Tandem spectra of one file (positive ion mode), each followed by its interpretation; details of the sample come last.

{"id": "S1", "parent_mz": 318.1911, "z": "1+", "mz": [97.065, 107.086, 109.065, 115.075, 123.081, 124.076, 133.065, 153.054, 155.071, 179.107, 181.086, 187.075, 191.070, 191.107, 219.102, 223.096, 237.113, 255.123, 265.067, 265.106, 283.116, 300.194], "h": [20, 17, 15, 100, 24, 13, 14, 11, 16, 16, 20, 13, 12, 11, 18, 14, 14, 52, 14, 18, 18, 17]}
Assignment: Tentative composition C15H28NO6+. This scan alone may not settle the call. Elutes at 3.6 min.
Fragment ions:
  97.065 C6H9O+
  107.086 C8H11+
  109.065 C7H9O+
  115.075 C6H11O2+
  123.081 C8H11O+
  124.076 C7H10NO+
  133.065 C9H9O+
  153.054 C8H9O3+
  155.071 C8H11O3+
  187.075 C12H11O2+
  191.107 C12H15O2+
  219.102 C13H15O3+ (loss of C2H13NO3)
  223.096 C12H15O4+ (loss of C3H13NO2)
  237.113 C13H17O4+ (loss of C2H11NO2)
  255.123 C13H19O5+ (loss of C2H9NO)

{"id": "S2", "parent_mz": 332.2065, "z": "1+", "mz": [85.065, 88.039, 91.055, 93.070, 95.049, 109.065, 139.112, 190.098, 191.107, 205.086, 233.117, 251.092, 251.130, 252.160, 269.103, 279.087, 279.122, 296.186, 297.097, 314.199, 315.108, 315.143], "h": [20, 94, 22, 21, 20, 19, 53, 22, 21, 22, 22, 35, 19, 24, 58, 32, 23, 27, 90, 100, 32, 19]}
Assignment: Tentative composition C16H30NO6+. This scan alone may not settle the call. Elutes at 3.7 min.

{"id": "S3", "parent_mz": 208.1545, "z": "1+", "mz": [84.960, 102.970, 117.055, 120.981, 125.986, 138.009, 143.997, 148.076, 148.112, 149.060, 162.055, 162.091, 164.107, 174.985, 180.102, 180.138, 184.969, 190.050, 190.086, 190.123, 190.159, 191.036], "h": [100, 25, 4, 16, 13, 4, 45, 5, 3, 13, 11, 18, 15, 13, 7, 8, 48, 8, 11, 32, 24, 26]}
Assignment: Tentative composition C9H22NO4+. The call may need more than this one scan. Much of the strong signal is not assigned to this ion. Elutes at 3.7 min.

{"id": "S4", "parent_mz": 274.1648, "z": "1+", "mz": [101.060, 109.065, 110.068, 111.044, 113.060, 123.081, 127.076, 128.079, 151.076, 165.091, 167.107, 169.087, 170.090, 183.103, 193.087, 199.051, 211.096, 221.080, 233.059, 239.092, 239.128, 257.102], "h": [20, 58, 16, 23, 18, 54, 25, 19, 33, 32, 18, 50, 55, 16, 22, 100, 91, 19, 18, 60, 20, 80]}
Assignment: C13H24NO5+; most likely C13H20O5 as [M+NH4]+. No structure assigned. This scan alone may not settle the call. Elutes at 3.7 min.
Fragment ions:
  101.060 C5H9O2+
  109.065 C7H9O+
  111.044 C6H7O2+
  113.060 C6H9O2+
  123.081 C8H11O+
  127.076 C7H11O2+
  165.091 C10H13O2+
  167.107 C10H15O2+
  169.087 C9H13O3+
  183.103 C10H15O3+ (loss of C3H9NO2)
  211.096 C11H15O4+ (loss of C2H9NO)
  239.128 C13H19O4+ (loss of H2O + NH3)

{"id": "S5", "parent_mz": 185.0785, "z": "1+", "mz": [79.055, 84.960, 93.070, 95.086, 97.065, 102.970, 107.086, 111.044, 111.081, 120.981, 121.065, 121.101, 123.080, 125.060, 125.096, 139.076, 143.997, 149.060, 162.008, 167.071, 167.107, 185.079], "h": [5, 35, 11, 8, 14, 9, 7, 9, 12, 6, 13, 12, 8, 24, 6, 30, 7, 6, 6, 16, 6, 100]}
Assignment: The ion is C7H14NaO4+. Another ion of the same compound would help confirm this. Elutes at 3.8 min.

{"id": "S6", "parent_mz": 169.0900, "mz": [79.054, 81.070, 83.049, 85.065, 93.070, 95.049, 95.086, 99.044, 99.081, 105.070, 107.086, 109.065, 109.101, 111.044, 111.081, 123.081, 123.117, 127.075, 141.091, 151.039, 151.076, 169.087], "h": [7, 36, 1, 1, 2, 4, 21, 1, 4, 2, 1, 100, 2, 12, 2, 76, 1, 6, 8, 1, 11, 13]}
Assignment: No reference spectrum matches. No formula scored well. Elutes at 3.9 min.

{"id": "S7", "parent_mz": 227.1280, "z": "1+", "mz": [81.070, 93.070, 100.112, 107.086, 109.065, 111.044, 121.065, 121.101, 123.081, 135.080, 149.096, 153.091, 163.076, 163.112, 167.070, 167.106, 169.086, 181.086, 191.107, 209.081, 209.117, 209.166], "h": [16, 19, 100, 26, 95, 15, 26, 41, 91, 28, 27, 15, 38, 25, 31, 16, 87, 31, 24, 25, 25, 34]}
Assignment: C12H19O4+; most likely C12H18O4 as [M+H]+. No structure assigned. Elutes at 3.9 min.
Fragment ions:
  81.070 C6H9+
  93.070 C7H9+
  107.086 C8H11+
  109.065 C7H9O+
  111.044 C6H7O2+
  121.065 C8H9O+
  121.101 C9H13+
  123.081 C8H11O+
  135.080 C9H11O+ (loss of C3H8O3)
  149.096 C10H13O+ (loss of C2H6O3)
  153.091 C9H13O2+ (loss of C3H6O2)
  163.076 C10H11O2+ (loss of C2H8O2)
  163.112 C11H15O+ (loss of CH2O2 + H2O)
  167.070 C9H11O3+ (loss of C3H8O)
  167.106 C10H15O2+ (loss of C2H4O2)
  169.086 C9H13O3+ (loss of C3H6O)
  181.086 C10H13O3+ (loss of C2H6O)
  191.107 C12H15O2+ (loss of 2 H2O)
  209.117 C12H17O3+ (loss of H2O)

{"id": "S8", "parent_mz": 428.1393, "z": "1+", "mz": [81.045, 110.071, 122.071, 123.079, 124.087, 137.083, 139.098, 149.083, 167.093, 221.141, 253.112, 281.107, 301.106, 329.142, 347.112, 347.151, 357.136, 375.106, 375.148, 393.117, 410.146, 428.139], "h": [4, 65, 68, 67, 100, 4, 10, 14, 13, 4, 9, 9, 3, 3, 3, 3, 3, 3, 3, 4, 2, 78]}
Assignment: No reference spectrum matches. Tentative formulas, best first: C20H22N5O4S+ 0.52. Top candidate: [M+H]+ of C20H21N5O4S. Assuming C20H22N5O4S+: assigned ions: 281.107 C12H17N4O2S+, 253.112 C11H17N4OS+, 167.093 C7H11N4O+, 149.083 C7H9N4+, 139.098 C6H11N4+, 124.087 C6H10N3+, 122.071 C6H8N3+, 110.071 C5H8N3+. Elutes at 4.0 min.

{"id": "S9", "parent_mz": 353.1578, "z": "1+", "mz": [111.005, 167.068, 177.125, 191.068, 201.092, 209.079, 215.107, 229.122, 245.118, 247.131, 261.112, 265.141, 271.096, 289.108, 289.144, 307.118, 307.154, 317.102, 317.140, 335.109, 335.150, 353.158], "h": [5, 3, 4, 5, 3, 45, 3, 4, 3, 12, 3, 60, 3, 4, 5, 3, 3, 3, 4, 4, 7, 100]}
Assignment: Tentative composition C16H26NaO7+. Another ion of the same compound would help confirm this. Elutes at 4.1 min.
Fragment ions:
  111.005 C3H4NaO3+
  167.068 C7H12NaO3+
  177.125 C10H18NaO+
  191.068 C9H12NaO3+
  201.092 C13H13O2+
  209.079 C9H14NaO4+
  215.107 C14H15O2+
  245.118 C15H17O3+
  247.131 C13H20NaO3+
  261.112 C15H17O4+ (loss of CH9NaO3)
  265.141 C13H22NaO4+ (loss of C3H4O3)
  353.158 C16H26NaO7+ (precursor)

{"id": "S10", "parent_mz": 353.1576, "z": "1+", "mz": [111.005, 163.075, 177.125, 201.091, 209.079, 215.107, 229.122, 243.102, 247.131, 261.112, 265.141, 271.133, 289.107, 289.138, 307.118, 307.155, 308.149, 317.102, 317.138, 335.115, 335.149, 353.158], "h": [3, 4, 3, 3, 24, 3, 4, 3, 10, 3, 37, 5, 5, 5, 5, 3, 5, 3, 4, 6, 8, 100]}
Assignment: Tentative composition C16H26NaO7+. Another ion of the same compound would help confirm this. Elutes at 4.3 min.
Fragment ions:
  111.005 C3H4NaO3+
  163.075 C10H11O2+
  177.125 C10H18NaO+
  201.091 C13H13O2+
  209.079 C9H14NaO4+
  215.107 C14H15O2+
  229.122 C15H17O2+
  243.102 C15H15O3+
  247.131 C13H20NaO3+
  261.112 C15H17O4+ (loss of CH9NaO3)
  265.141 C13H22NaO4+ (loss of C3H4O3)
  353.158 C16H26NaO7+ (precursor)

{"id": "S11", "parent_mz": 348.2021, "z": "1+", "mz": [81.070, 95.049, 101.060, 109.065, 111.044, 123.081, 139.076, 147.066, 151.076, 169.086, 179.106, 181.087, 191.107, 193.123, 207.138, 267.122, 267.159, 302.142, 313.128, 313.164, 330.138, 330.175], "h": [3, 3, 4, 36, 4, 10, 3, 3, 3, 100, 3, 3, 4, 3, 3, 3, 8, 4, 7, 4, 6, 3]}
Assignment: C16H30NO7+; most likely C16H26O7 as [M+NH4]+. No structure assigned. Elutes at 4.4 min.
Fragment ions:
  101.060 C5H9O2+
  109.065 C7H9O+
  111.044 C6H7O2+
  123.081 C8H11O+
  169.086 C9H13O3+
  267.159 C15H23O4+ (loss of CH7NO3)

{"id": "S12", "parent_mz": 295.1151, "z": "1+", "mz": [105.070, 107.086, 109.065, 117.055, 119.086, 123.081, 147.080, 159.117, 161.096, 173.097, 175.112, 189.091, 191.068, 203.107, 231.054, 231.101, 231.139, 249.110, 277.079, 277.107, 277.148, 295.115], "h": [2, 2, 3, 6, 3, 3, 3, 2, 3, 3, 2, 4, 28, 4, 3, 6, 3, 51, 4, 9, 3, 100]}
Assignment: Tentative composition C13H20NaO6+. Another ion of the same compound would help confirm this. Elutes at 4.4 min.
Fragment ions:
  105.070 C8H9+
  107.086 C8H11+
  109.065 C7H9O+
  117.055 C5H9O3+
  119.086 C9H11+
  123.081 C8H11O+
  147.080 C10H11O+
  159.117 C12H15+
  161.096 C11H13O+
  173.097 C12H13O+
  175.112 C12H15O+
  189.091 C12H13O2+
  191.068 C9H12NaO3+
  203.107 C13H15O2+ (loss of H5NaO4)
  249.110 C12H18NaO4+ (loss of CH2O2)
  295.115 C13H20NaO6+ (precursor)

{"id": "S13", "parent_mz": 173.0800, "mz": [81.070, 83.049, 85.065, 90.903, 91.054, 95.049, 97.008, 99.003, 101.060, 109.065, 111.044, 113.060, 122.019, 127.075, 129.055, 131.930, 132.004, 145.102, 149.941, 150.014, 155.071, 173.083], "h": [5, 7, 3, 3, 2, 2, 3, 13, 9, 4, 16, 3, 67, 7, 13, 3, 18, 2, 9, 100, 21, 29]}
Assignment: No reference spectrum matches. No formula scored well. Neutral losses: H2O to 155.071. Fragments with one fitting formula: 155.071 C8H11O3+, 129.055 C6H9O3+, 127.075 C7H11O2+, 111.044 C6H7O2+, 101.060 C5H9O2+, 83.049 C5H7O+, 81.070 C6H9+. Elutes at 4.7 min.

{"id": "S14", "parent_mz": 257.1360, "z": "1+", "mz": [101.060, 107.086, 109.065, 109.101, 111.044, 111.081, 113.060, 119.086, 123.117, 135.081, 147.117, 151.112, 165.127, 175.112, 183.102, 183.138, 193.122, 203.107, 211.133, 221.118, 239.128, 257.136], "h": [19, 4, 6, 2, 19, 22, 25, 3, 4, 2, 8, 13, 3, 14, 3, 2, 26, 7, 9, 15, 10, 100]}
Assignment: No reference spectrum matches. No formula scored well. Fragments with one fitting formula: 147.117 C11H15+, 119.086 C9H11+, 107.086 C8H11+, 101.060 C5H9O2+. Elutes at 5.0 min.

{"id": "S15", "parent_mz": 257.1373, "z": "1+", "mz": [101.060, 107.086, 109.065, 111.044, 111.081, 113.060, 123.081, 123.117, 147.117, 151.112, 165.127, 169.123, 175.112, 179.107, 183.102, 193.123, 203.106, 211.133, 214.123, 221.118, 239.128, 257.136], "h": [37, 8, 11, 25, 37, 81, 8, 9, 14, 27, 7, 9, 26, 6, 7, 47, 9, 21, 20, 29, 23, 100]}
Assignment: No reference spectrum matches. No formula scored well. Neutral losses: H2O to 239.128, CH2O2 to 211.133, 3 H2O to 203.106. Fragments with one fitting formula: 169.123 C10H17O2+, 165.127 C11H17O+, 151.112 C10H15O+, 147.117 C11H15+, 123.117 C9H15+, 123.081 C8H11O+, 113.060 C6H9O2+, 111.081 C7H11O+, 111.044 C6H7O2+, 109.065 C7H9O+, 107.086 C8H11+, 101.060 C5H9O2+. Elutes at 5.1 min.

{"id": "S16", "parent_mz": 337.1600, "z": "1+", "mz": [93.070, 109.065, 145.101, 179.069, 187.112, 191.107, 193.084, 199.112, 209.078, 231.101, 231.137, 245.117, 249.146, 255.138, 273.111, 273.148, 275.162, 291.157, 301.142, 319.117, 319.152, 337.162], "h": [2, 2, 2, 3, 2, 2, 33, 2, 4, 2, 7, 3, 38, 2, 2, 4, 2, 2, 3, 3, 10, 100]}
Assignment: Tentative composition C16H26NaO6+. Elutes at 5.1 min.
Fragment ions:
  93.070 C7H9+
  109.065 C7H9O+
  145.101 C11H13+
  179.069 C8H12NaO3+
  187.112 C13H15O+
  191.107 C12H15O2+
  193.084 C9H14NaO3+
  199.112 C14H15O+
  231.101 C14H15O3+
  231.137 C13H20NaO2+
  245.117 C15H17O3+ (loss of CH9NaO3)
  249.146 C13H22NaO3+ (loss of C3H4O3)
  275.162 C15H24NaO3+ (loss of CH2O3)
  291.157 C15H24NaO4+ (loss of CH2O2)
  319.152 C16H24NaO5+ (loss of H2O)
  337.162 C16H26NaO6+ (precursor)

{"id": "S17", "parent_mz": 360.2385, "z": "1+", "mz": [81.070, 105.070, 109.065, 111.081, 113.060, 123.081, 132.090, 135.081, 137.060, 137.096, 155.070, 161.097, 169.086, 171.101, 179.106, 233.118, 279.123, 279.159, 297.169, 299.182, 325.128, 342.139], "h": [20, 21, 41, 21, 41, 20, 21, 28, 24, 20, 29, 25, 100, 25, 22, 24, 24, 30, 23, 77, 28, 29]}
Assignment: Tentative composition C18H34NO6+. Elutes at 5.2 min.
Fragment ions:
  81.070 C6H9+
  105.070 C8H9+
  109.065 C7H9O+
  111.081 C7H11O+
  113.060 C6H9O2+
  123.081 C8H11O+
  135.081 C9H11O+
  137.060 C8H9O2+
  137.096 C9H13O+
  155.070 C8H11O3+
  161.097 C11H13O+
  169.086 C9H13O3+
  171.101 C9H15O3+
  179.106 C11H15O2+
  279.159 C16H23O4+ (loss of C2H11NO2)

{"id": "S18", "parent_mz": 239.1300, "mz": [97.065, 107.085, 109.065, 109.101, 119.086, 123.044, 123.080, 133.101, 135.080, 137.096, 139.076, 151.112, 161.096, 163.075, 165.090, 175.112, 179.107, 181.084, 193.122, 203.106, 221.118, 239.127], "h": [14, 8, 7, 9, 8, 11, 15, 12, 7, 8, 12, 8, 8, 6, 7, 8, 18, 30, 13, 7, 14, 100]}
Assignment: The ion is C13H19O4+. Elutes at 5.5 min.
Fragment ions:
  97.065 C6H9O+
  107.085 C8H11+
  109.065 C7H9O+
  109.101 C8H13+
  119.086 C9H11+
  123.044 C7H7O2+
  123.080 C8H11O+
  133.101 C10H13+
  135.080 C9H11O+
  137.096 C9H13O+
  139.076 C8H11O2+
  151.112 C10H15O+ (loss of C3H4O3)
  161.096 C11H13O+ (loss of C2H6O3)
  163.075 C10H11O2+ (loss of C3H8O2)
  175.112 C12H15O+ (loss of CH2O2 + H2O)
  179.107 C11H15O2+ (loss of C2H4O2)
  193.122 C12H17O2+ (loss of CH2O2)
  203.106 C13H15O2+ (loss of 2 H2O)
  221.118 C13H17O3+ (loss of H2O)
  239.127 C13H19O4+ (precursor)

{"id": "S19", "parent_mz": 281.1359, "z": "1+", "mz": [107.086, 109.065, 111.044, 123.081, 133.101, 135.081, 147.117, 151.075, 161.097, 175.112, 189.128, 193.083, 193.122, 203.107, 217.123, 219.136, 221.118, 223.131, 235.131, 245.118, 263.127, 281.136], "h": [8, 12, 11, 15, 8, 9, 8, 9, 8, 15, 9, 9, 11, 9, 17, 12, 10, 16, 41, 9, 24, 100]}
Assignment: Tentative composition C13H22NaO5+. The call may need more than this one scan. Elutes at 5.5 min.
Fragment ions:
  107.086 C8H11+
  109.065 C7H9O+
  111.044 C6H7O2+
  123.081 C8H11O+
  133.101 C10H13+
  135.081 C9H11O+
  147.117 C11H15+
  151.075 C9H11O2+
  161.097 C11H13O+
  175.112 C12H15O+
  189.128 C13H17O+ (loss of H5NaO4)
  193.083 C9H14NaO3+ (loss of C4H8O2)
  193.122 C12H17O2+ (loss of CH5NaO3)
  203.107 C13H15O2+ (loss of H7NaO3)
  219.136 C12H20NaO2+ (loss of CH2O3)
  221.118 C13H17O3+ (loss of H5NaO2)
  223.131 C11H20NaO3+ (loss of C2H2O2)
  235.131 C12H20NaO3+ (loss of CH2O2)
  281.136 C13H22NaO5+ (precursor)

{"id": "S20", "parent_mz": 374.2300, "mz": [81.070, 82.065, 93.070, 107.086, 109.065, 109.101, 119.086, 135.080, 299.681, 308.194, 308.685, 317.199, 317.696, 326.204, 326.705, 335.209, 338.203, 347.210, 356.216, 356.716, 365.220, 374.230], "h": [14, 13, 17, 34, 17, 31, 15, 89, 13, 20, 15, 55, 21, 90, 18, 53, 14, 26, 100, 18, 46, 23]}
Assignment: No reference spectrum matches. No formula scored well. Fragments with one fitting formula: 135.080 C9H11O+, 119.086 C9H11+, 109.101 C8H13+, 109.065 C7H9O+, 107.086 C8H11+, 93.070 C7H9+, 82.065 C5H8N+, 81.070 C6H9+. Elutes at 5.6 min.

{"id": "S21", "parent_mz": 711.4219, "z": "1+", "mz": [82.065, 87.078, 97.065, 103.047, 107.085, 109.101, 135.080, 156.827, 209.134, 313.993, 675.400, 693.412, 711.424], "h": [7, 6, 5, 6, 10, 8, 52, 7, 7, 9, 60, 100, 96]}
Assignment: Tentative composition C40H59N2O9+. Another ion of the same compound would help confirm this. Elutes at 5.7 min.
Fragment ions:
  82.065 C5H8N+
  97.065 C6H9O+
  107.085 C8H11+
  109.101 C8H13+
  135.080 C9H11O+
  675.400 C40H55N2O7+ (loss of 2 H2O)
  693.412 C40H57N2O8+ (loss of H2O)
  711.424 C40H59N2O9+ (precursor)

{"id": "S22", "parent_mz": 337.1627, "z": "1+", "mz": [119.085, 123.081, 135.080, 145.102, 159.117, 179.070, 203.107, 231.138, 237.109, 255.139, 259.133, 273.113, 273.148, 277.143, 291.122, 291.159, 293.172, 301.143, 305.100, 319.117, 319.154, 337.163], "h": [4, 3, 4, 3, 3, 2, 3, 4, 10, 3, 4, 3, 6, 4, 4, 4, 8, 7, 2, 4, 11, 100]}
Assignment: Tentative composition C16H26NaO6+. This scan alone may not settle the call. Elutes at 5.7 min.
Fragment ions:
  119.085 C9H11+
  123.081 C8H11O+
  135.080 C9H11O+
  145.102 C11H13+
  159.117 C12H15+
  179.070 C10H11O3+
  203.107 C13H15O2+
  231.138 C15H19O2+
  237.109 C11H18NaO4+
  259.133 C16H19O3+ (loss of H7NaO3)
  277.143 C16H21O4+ (loss of H5NaO2)
  293.172 C15H26NaO4+ (loss of CO2)
  337.163 C16H26NaO6+ (precursor)

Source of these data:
Organism: Pseudo-nitzschia multiseries
MS platform: Q-Exactive
Extract: filtered (DOM)
Material: culture dissolved organic matter
Data set: Pseudonitzschia Metabolomes
Keywords: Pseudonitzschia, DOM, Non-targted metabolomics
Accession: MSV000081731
